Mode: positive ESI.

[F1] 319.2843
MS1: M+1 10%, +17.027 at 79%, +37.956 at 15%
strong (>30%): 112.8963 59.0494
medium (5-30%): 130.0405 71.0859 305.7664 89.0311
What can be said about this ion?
Formula: undetermined. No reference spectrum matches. Observed at 2.9 min. CE 35.

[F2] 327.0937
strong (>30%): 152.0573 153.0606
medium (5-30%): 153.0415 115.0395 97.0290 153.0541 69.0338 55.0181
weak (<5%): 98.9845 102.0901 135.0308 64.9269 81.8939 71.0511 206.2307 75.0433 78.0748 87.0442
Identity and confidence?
Formula: undetermined. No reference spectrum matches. The spectrum may be mixed. Observed at 2.8 min. CE 35.

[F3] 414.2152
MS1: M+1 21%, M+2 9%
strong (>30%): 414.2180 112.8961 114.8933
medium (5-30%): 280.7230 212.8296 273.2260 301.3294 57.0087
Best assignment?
Tentative composition C21H33KN3O3+. Another ion of the same compound would help confirm this. Some main peaks are unassigned, so the spectrum may be mixed. Observed at 2.8 min. CE 35.

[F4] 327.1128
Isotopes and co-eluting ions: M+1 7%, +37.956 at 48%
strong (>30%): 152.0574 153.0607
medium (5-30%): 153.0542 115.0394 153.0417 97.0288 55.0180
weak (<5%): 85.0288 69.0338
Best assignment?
Tentative composition C12H16N5O6+. The selected precursor is its M+1 isotope peak. Observed at 2.8 min. CE 35.

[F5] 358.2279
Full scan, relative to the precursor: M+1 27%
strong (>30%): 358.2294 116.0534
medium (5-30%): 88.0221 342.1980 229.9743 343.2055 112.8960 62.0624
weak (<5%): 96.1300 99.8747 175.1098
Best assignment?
Tentative composition C24H28N3+. A better scan would help confirm this. Observed at 2.8 min. CE 35.

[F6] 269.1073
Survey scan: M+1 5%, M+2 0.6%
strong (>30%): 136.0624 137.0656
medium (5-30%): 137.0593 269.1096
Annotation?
Composition C10H14N5O4+; not identified further. The selected precursor is its M+1 isotope peak. Observed at 2.8 min. CE 35.

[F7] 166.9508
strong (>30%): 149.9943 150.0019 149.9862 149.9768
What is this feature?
Tentative composition C5HClNaO3+. Some main peaks are unassigned, so the spectrum may be mixed. Observed at 2.8 min. CE 35.

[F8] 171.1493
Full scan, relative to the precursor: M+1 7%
strong (>30%): 72.0448 [C3H6NO+ (C6H13N lost)] 55.0545 [C4H7+ (C5H12N2O lost)] 89.0714 [C3H9N2O+ (C6H10 lost)] 171.1498 [C9H19N2O+ precursor] 112.8961
medium (5-30%): 62.0393 83.0860 [C6H11+ (C3H8N2O lost)] 59.0177 77.0142
Which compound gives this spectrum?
[M+H]+ of C9H18N2O; best candidate, uncertain: 3-Cyclohexyl-1,1-dimethylurea, CN(C)C(=O)NC1CCCCC1. Observed at 2.7 min. CE 35.
Structure candidates for C9H18N2O [M+H]+, most likely first: 3-Cyclohexyl-1,1-dimethylurea, CN(C)C(=O)NC1CCCCC1 (0.59) | N,N,4,4,6-pentamethyl-5,6-dihydro-1,3-oxazin-2-amine, CC1CC(C)(C)N=C(N(C)C)O1 (0.05) | none of these (0.36)

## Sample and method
Species: Vibrio cholerae
Instrument: Thermo Fusion Orbitrap
Method: hilic pos
Strain: N16961 background
Material: bacterial cells
Run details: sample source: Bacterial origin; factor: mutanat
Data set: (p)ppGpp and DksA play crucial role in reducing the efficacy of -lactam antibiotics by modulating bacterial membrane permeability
